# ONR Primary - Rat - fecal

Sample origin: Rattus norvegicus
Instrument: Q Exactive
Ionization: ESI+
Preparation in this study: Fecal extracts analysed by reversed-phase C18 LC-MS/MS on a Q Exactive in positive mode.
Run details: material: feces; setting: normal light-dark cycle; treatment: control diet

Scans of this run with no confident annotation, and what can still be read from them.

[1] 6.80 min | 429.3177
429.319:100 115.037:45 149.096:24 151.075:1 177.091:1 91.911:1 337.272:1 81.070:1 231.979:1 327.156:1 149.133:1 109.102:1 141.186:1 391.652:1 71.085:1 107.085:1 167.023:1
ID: Ion C22H46NaO6+, likely [M+Na]+ of C22H46O6; structure open. (p = 0.73).
Peaks: 115.037: C3H8NaO3+; 149.096: C10H13O+; 429.319: C22H46NaO6+ precursor

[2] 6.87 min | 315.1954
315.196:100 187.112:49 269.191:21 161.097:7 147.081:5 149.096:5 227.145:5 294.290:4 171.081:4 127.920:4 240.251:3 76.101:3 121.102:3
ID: Tentatively CC(C)c1ccc2c(c1)C(=O)CC1C(C)(C(=O)O)CCCC21C (C20H26O3, [M+H]+). (p = 0.54).
Peaks: 121.102: C9H13+; 147.081: C10H11O+; 149.096: C10H13O+; 161.097: C11H13O+; 171.081: C12H11O+; 187.112: C13H15O+; 269.191: C19H25O+ loss of CH2O2; 315.196: C20H27O3+ precursor
Ranked candidates for C20H26O3 [M+H]+: CC(C)c1ccc2c(c1)C(=O)CC1C(C)(C(=O)O)CCCC21C (54%); CC(C)c1ccc2c(c1)C(=O)CC1C(C)(OC=O)CCCC21C (9%); CC(C)c1cc2c(cc1O)C1(C)CCCC3(C)C(=O)OC(C2)C31 (5%); CC(C)c1ccc2c(c1)C(=O)CC1(C)C(C(=O)O)CCCC21C (4%); other (28%)

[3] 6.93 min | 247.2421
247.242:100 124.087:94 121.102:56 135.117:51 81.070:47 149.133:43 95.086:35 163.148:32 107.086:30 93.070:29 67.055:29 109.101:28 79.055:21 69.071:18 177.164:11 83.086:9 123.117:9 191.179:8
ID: The ion is C18H31+. (p = 1.00).
Peaks: 67.055: C5H7+; 69.071: C5H9+; 79.055: C6H7+; 81.070: C6H9+; 83.086: C6H11+; 93.070: C7H9+; 95.086: C7H11+; 107.086: C8H11+; 109.101: C8H13+; 121.102: C9H13+; 123.117: C9H15+; 135.117: C10H15+; 149.133: C11H17+ loss of C7H14; 163.148: C12H19+ loss of C6H12; 177.164: C13H21+ loss of C5H10; 191.179: C14H23+ loss of C4H8; 247.242: C18H31+ precursor

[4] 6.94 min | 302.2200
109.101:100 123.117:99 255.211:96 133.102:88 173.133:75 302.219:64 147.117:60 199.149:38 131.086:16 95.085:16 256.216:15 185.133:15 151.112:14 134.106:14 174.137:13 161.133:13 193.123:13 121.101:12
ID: By mass alone: 161.133 C12H17+, 151.112 C10H15O+, 147.117 C11H15+, 133.102 C10H13+, 123.117 C9H15+, 121.101 C9H13+, 109.101 C8H13+, 95.085 C7H11+.

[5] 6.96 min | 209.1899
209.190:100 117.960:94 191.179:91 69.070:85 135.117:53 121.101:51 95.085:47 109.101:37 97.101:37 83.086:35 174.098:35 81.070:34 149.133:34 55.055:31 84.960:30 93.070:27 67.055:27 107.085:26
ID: The ion is C14H25O+. Likely class: Fatty Acyls. (p = 1.00).
Peaks: 55.055: C4H7+; 67.055: C5H7+; 69.070: C5H9+; 81.070: C6H9+; 83.086: C6H11+; 93.070: C7H9+; 95.085: C7H11+; 97.101: C7H13+; 107.085: C8H11+; 109.101: C8H13+; 121.101: C9H13+ loss of C5H12O; 135.117: C10H15+ loss of C4H10O; 149.133: C11H17+ loss of C3H8O; 191.179: C14H23+ loss of H2O; 209.190: C14H25O+ precursor

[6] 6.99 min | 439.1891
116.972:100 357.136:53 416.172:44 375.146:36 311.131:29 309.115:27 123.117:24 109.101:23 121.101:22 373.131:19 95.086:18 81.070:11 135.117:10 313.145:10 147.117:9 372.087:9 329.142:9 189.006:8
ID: By mass alone: 147.117 C11H15+, 135.117 C10H15+, 123.117 C9H15+, 121.101 C9H13+, 109.101 C8H13+, 95.086 C7H11+, 81.070 C6H9+.

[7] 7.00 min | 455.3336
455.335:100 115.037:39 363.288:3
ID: Ion C24H48NaO6+, likely [M+Na]+ of C24H48O6; structure open. (p = 1.00).
Peaks: 115.037: C3H8NaO3+; 363.288: C21H40NaO3+ loss of C3H8O3; 455.335: C24H48NaO6+ precursor

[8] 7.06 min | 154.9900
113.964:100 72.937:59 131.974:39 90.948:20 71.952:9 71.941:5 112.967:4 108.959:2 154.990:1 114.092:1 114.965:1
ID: Reads as inorganic or metal-containing ion. (p = 0.80)

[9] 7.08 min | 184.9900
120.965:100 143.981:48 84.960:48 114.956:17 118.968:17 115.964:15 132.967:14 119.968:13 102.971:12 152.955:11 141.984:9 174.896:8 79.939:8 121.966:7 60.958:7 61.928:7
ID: Reads as inorganic or metal-containing ion. (p = 0.80)

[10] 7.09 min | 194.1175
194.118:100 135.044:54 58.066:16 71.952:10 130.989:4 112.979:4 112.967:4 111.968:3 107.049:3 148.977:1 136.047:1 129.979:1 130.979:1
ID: Ion C11H16NO2+, likely [M]+ of C11H16NO2; structure open. (p = 0.81).
Peaks: 58.066: C3H8N+; 107.049: C7H7O+ loss of C4H9NO; 135.044: C8H7O2+ loss of C3H9N; 194.118: C11H16NO2+ precursor
Ranked candidates for C11H16NO2 [M]+: (4-carboxyphenyl)methyl-trimethylazanium, C[N+](C)(C)Cc1ccc(C(=O)O)cc1 (48%); (3-carboxyphenyl)methyl-trimethylazanium, C[N+](C)(C)Cc1cccc(C(=O)O)c1 (3%); other (49%)

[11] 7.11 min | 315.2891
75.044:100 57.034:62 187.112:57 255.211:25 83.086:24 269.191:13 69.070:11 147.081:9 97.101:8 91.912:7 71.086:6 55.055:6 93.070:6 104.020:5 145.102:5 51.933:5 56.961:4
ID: A weak lead: MG O-16:1, C19H38O3, [M+H]+. (p = 0.56).
Peaks: 55.055: C4H7+; 57.034: C3H5O+; 69.070: C5H9+; 71.086: C5H11+; 75.044: C3H7O2+; 83.086: C6H11+; 93.070: C7H9+; 97.101: C7H13+

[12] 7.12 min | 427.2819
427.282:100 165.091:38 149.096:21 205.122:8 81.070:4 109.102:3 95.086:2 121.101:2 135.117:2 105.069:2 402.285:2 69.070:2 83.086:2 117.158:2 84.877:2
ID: Formula candidates: C20H44O7P+ (87% of fragment height); C25H40NaO4+ (87% of fragment height). If right, neutral C20H43O7P, [M+H]+. Under C20H44O7P+: main product ions: 205.122 C13H17O2+, 165.091 C10H13O2+, 149.096 C10H13O+, 135.117 C10H15+, 121.101 C9H13+, 109.102 C8H13+, 105.069 C8H9+, 95.086 C7H11+, 83.086 C6H11+, 81.070 C6H9+, 69.070 C5H9+.

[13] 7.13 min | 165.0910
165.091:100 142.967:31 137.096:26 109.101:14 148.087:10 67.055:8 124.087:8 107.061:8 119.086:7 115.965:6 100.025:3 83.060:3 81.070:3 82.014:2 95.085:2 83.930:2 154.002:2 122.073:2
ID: The ion is C10H13O2+. Possibly formed in the source.

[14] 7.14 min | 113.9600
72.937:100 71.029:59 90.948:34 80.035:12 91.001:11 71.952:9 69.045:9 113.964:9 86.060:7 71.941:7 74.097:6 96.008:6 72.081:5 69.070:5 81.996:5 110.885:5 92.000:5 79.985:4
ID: No confident match or formula.

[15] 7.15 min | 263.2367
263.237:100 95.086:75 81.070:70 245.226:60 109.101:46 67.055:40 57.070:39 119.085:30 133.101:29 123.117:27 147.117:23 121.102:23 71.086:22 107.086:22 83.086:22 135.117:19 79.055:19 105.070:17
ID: The ion is C18H31O+. Likely class: Fatty Acyls. (p = 1.00).
Peaks: 57.070: C4H9+; 67.055: C5H7+; 71.086: C5H11+; 79.055: C6H7+; 81.070: C6H9+; 83.086: C6H11+; 95.086: C7H11+; 105.070: C8H9+; 107.086: C8H11+; 109.101: C8H13+; 119.085: C9H11+; 121.102: C9H13+; 123.117: C9H15+; 133.101: C10H13+; 135.117: C10H15+; 147.117: C11H15+; 245.226: C18H29+ loss of H2O; 263.237: C18H31O+ precursor

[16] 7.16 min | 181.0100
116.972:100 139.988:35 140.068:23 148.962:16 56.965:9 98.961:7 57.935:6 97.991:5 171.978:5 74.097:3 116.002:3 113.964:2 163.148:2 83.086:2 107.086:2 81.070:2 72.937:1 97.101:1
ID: Reads as inorganic or metal-containing ion. (p = 0.80)

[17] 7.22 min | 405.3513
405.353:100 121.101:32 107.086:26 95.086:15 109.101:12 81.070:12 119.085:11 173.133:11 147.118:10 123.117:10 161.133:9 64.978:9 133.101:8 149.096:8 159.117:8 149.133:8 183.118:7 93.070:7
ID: Tentative composition C30H45+. (p = 0.68).
Peaks: 81.070: C6H9+; 93.070: C7H9+; 95.086: C7H11+; 107.086: C8H11+; 109.101: C8H13+; 119.085: C9H11+; 121.101: C9H13+; 123.117: C9H15+; 133.101: C10H13+; 149.133: C11H17+; 159.117: C12H15+; 161.133: C12H17+; 173.133: C13H17+; 405.353: C30H45+ precursor

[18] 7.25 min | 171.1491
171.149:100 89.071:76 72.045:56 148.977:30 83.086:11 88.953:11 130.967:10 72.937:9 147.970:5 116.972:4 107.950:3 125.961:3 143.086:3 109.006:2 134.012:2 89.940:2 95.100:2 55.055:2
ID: Tentatively 3-Cyclohexyl-1,1-dimethylurea, CN(C)C(=O)NC1CCCCC1 (C9H18N2O, [M+H]+). (p = 0.58).
Peaks: 72.045: C3H6NO+ loss of C6H13N; 83.086: C6H11+ loss of C3H8N2O; 89.071: C3H9N2O+ loss of C6H10; 171.149: C9H19N2O+ precursor
Ranked candidates for C9H18N2O [M+H]+: 3-Cyclohexyl-1,1-dimethylurea, CN(C)C(=O)NC1CCCCC1 (58%); other (42%)

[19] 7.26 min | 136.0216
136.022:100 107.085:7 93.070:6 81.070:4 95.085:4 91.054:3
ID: Tentative composition C7H6NS+.

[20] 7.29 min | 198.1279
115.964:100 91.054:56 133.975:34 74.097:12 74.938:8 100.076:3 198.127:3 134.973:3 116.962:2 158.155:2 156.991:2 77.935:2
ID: The ion is C14H16N+. Some main peaks are unassigned, so the spectrum may be mixed.

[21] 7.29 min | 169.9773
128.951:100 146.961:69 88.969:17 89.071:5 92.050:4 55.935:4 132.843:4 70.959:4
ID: Reads as inorganic or metal-containing ion. (p = 0.80)

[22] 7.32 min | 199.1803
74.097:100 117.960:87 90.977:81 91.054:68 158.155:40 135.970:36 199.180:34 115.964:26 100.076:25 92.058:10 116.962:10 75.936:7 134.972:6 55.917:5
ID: Tentative composition C11H23N2O+.

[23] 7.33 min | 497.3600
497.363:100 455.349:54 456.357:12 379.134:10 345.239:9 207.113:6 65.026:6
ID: Tentative composition C30H50NaO4+. (p = 0.68).
Peaks: 345.239: C20H34NaO3+; 455.349: C28H48NaO3+ loss of C2H2O; 456.357: C28H49NaO3+•; 497.363: C30H50NaO4+ precursor
Ranked candidates for C30H50O4 [M+Na]+: CC(C)=CCCC(C)=CC(O)CC(C)=CCCC1(C)C(CCCO)C(=C(C)C=O)CCC1(C)O (19%); Bryodulcosigenin, CC(CCC(O)C(C)(C)O)C1CCC2(C)C3CC=C4C(CCC(O)C4(C)C)C3(C)C(=O)CC12C (11%); other (70%)

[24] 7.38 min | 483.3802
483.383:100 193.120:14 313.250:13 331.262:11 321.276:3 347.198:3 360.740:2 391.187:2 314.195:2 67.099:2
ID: Tentative composition C30H52NaO3+. This scan alone may not settle the call. (p = 0.69).
Peaks: 193.120: C10H18NaO2+; 313.250: C20H34NaO+; 321.276: C19H38NaO2+; 331.262: C20H36NaO2+; 483.383: C30H52NaO3+ precursor

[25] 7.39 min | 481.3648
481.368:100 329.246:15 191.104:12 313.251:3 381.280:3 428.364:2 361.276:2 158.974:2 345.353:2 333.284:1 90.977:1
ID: Tentative composition C30H50NaO3+. Likely class: Prenol lipids. (p = 0.64).
Peaks: 191.104: C10H16NaO2+; 313.251: C20H34NaO+; 329.246: C20H34NaO2+; 345.353: C25H45+; 481.368: C30H50NaO3+ precursor
